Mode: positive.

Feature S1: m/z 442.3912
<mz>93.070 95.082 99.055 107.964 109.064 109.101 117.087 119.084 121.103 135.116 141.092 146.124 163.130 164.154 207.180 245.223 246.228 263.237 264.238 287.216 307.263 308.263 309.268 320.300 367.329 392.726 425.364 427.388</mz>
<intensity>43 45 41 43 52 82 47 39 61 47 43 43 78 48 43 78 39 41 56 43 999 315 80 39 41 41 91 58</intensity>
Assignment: Tentative composition C26H52NO4+. This scan alone may not settle the call. Some main peaks are unassigned, so the spectrum may be mixed. RT 528 s.

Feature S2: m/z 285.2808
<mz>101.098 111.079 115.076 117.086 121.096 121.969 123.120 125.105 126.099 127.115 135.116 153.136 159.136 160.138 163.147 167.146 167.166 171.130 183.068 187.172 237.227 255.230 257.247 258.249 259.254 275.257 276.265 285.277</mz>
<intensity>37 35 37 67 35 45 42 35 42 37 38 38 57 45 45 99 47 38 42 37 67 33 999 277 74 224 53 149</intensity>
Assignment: [M+H]+ of C18H36O2; probably ethyl hexadecanoate, CCCCCCCCCCCCCCCC(=O)OCC or a near isomer. This scan alone may not settle the call. RT 532 s.
Chance of each structure for C18H36O2 [M+H]+: ethyl hexadecanoate, CCCCCCCCCCCCCCCC(=O)OCC: 40%; stearic acid, CCCCCCCCCCCCCCCCCC(=O)O: 6%; other: 54%
Assigned peaks: 285.277 = C18H37O2+ (precursor); 257.247 = C16H33O2+ loss of C2H4; 159.136 = C9H19O2+

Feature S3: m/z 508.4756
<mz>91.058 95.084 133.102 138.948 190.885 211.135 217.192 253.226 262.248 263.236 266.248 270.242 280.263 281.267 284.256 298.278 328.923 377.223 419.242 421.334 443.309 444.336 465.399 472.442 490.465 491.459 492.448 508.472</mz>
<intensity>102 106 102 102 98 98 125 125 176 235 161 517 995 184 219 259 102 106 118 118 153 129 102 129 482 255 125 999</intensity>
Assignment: Ion C32H62NO3+, likely [M+H]+ of C32H61NO3; structure open. RT 511 s.
Assigned peaks: 508.472 = C32H62NO3+ (precursor); 490.465 = C32H60NO2+ loss of H2O; 284.256 = C17H34NO2+; 280.263 = C18H34NO+; 270.242 = C16H32NO2+; 266.248 = C17H32NO+; 263.236 = C18H31O+; 217.192 = C16H25+; 133.102 = C10H13+; 95.084 = C7H11+

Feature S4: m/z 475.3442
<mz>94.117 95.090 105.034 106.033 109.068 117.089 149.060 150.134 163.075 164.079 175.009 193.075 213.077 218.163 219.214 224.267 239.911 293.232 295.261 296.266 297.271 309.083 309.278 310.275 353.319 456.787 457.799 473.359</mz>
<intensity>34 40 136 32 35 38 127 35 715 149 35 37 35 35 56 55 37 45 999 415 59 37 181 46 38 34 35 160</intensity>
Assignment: Ion C29H47O5+, likely [M+H]+ of C29H46O5; structure open. This scan alone may not settle the call. RT 536 s.
Chance of each structure for C29H46O5 [M+H]+: 2-[2-[(Z)-octadec-9-enoyl]oxyethoxy]ethyl benzoate, CCCCCCCCC=CCCCCCCCC(=O)OCCOCCOC(=O)c1ccccc1: 44%; other: 56%
Assigned peaks: 309.278 = C20H37O2+; 295.261 = C19H35O2+; 293.232 = C15H33O5+; 163.075 = C10H11O2+; 149.060 = C9H9O2+; 105.034 = C7H5O+

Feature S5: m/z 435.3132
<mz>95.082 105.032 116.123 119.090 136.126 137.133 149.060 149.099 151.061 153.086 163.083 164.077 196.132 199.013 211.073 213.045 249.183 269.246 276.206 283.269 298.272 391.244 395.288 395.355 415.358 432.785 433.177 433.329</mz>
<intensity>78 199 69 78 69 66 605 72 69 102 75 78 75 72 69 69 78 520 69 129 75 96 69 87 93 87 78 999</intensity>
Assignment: Ion C26H43O5+, likely [M+H]+ of C26H42O5; structure open. Class: Benzene and substituted derivatives. This scan alone may not settle the call. RT 511 s.
Chance of each structure for C26H42O5 [M+H]+: CCCCCCCCCCCCCCC(=O)OCCOCCOC(=O)c1ccccc1 (in silico): 13%; other: 87%
Assigned peaks: 391.244 = C23H35O5+ loss of C3H8; 269.246 = C17H33O2+; 249.183 = C16H25O2+; 211.073 = C14H11O2+; 151.061 = C5H11O5+; 149.060 = C9H9O2+; 137.133 = C10H17+; 105.032 = C7H5O+

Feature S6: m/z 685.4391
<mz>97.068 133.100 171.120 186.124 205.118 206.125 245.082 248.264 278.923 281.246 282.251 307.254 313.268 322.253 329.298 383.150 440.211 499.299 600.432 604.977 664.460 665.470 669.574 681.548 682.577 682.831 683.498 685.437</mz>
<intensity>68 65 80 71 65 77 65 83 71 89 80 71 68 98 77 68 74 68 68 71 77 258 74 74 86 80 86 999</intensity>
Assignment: Tentative composition C42H63NaO4P+. This ion alone may not settle the call. RT 533 s.

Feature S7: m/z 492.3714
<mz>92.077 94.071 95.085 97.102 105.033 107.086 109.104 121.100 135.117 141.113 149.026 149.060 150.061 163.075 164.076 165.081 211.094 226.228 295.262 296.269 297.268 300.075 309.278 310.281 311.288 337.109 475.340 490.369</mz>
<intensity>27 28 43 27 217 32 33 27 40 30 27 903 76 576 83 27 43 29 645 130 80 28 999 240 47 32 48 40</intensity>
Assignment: [M+NH4]+ of C29H46O5; a weak lead is 2-[2-[(Z)-octadec-9-enoyl]oxyethoxy]ethyl benzoate, CCCCCCCCC=CCCCCCCCC(=O)OCCOCCOC(=O)c1ccccc1 or something close to it. Class: Benzene and substituted derivatives. RT 533 s.
Chance of each structure for C29H46O5 [M+NH4]+: 2-[2-[(Z)-octadec-9-enoyl]oxyethoxy]ethyl benzoate, CCCCCCCCC=CCCCCCCCC(=O)OCCOCCOC(=O)c1ccccc1: 51%; 2-[1-[(Z)-octadec-9-enoyl]oxyethoxy]ethyl benzoate, CCCCCCCCC=CCCCCCCCC(=O)OC(C)OCCOC(=O)c1ccccc1: 3%; other: 46%
Assigned peaks: 475.340 = C29H47O5+ loss of NH3; 309.278 = C20H37O2+; 295.262 = C19H35O2+; 211.094 = C11H15O4+; 163.075 = C10H11O2+; 149.060 = C9H9O2+; 105.033 = C7H5O+; 95.085 = C7H11+

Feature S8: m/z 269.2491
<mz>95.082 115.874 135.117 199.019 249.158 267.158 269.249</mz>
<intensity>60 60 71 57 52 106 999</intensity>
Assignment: Tentative composition C17H33O2+. This scan alone may not settle the call. RT 527 s.

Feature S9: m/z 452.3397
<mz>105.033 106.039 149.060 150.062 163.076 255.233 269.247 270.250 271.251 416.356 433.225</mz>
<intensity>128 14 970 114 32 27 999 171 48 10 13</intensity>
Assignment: Ion C26H46NO5+, likely [M+NH4]+ of C26H42O5; structure open. RT 514 s.
Chance of each structure for C26H42O5 [M+NH4]+: CCCCCCCCCCCCCCC(=O)OCCOCCOC(=O)c1ccccc1 (in silico): 8%; CCCCCCCCCCCCCC(=O)OCC(C)OCCOC(=O)c1ccccc1 (in silico): 3%; other: 89%
Assigned peaks: 269.247 = C17H33O2+; 149.060 = C9H9O2+; 105.033 = C7H5O+

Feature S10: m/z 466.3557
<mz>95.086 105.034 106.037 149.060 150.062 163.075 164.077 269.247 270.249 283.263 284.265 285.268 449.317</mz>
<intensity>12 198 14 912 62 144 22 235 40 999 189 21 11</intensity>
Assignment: [M+NH4]+ of C27H44O5; probably 2-(2-hexadecanoyloxyethoxy)ethyl benzoate, CCCCCCCCCCCCCCCC(=O)OCCOCCOC(=O)c1ccccc1 or a near isomer. Class: Benzene and substituted derivatives. RT 529 s.
Chance of each structure for C27H44O5 [M+NH4]+: 2-(2-hexadecanoyloxyethoxy)ethyl benzoate, CCCCCCCCCCCCCCCC(=O)OCCOCCOC(=O)c1ccccc1: 78%; other: 22%
Assigned peaks: 283.263 = C18H35O2+; 269.247 = C17H33O2+; 163.075 = C10H11O2+; 149.060 = C9H9O2+; 105.034 = C7H5O+

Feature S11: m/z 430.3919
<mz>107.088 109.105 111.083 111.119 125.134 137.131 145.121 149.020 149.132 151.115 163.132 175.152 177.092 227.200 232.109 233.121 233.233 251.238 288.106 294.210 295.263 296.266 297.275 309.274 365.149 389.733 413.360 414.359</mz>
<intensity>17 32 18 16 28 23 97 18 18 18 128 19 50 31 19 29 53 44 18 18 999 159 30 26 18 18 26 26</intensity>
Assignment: Tentative composition C25H52NO4+. Some main peaks are unassigned, so the spectrum may be mixed. RT 535 s.

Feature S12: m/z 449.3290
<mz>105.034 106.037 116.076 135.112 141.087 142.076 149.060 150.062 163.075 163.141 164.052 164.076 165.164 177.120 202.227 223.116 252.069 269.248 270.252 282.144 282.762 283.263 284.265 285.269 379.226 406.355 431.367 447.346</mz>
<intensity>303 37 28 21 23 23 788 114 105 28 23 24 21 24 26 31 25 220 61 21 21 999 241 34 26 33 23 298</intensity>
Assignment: [M+H]+ of C27H44O5; probably 2-(2-hexadecanoyloxyethoxy)ethyl benzoate, CCCCCCCCCCCCCCCC(=O)OCCOCCOC(=O)c1ccccc1 or a near isomer. Class: Benzene and substituted derivatives. RT 529 s.
Chance of each structure for C27H44O5 [M+H]+: 2-(2-hexadecanoyloxyethoxy)ethyl benzoate, CCCCCCCCCCCCCCCC(=O)OCCOCCOC(=O)c1ccccc1: 71%; other: 29%
Assigned peaks: 283.263 = C18H35O2+; 269.248 = C17H33O2+; 163.075 = C10H11O2+; 149.060 = C9H9O2+; 105.034 = C7H5O+

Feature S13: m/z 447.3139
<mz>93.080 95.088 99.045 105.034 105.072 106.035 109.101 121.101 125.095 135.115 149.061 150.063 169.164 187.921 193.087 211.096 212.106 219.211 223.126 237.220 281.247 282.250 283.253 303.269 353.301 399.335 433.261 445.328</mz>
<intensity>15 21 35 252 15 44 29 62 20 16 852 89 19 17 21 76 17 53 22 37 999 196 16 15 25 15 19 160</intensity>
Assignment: Ion C27H43O5+, likely [M+H]+ of C27H42O5; structure open. Class: Benzene and substituted derivatives. RT 507 s.
Chance of each structure for C27H42O5 [M+H]+: CCCCCCC=CCCCCCCCC(=O)OCCOCCOC(=O)c1ccccc1 (in silico): 12%; other: 88%
Assigned peaks: 281.247 = C18H33O2+; 219.211 = C16H27+; 211.096 = C11H15O4+; 149.061 = C9H9O2+; 121.101 = C9H13+; 105.034 = C7H5O+

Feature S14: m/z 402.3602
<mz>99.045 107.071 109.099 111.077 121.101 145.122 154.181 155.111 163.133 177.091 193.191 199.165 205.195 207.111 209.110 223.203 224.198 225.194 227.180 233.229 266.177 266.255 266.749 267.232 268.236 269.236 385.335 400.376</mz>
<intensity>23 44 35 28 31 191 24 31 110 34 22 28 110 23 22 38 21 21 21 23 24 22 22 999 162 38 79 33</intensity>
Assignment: Ion C23H48NO4+, likely [M+NH4]+ of C23H44O4; structure open. Some main peaks are unassigned, so the spectrum may be mixed. RT 508 s.

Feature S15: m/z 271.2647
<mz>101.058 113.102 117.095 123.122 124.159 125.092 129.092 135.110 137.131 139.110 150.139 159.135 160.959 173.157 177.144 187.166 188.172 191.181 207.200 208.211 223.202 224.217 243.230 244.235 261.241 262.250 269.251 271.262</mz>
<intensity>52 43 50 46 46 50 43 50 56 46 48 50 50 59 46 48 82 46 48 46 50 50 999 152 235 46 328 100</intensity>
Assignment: Tentative composition C17H35O2+. RT 510 s.
Chance of each structure for C17H34O2 [M+H]+: Ethyl pentadecanoate, CCCCCCCCCCCCCCC(=O)OCC: 38%; other: 62%
Assigned peaks: 271.262 = C17H35O2+ (precursor); 243.230 = C15H31O2+ loss of C2H4; 223.202 = C15H27O+ loss of C2H8O; 139.110 = C9H15O+; 137.131 = C10H17+; 129.092 = C7H13O2+; 101.058 = C5H9O2+

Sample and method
Organism or sample type: Homo sapiens
MS platform: maXis
Preparation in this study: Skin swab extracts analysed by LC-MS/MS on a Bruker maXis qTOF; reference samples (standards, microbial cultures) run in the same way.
Material: skin swab
Title: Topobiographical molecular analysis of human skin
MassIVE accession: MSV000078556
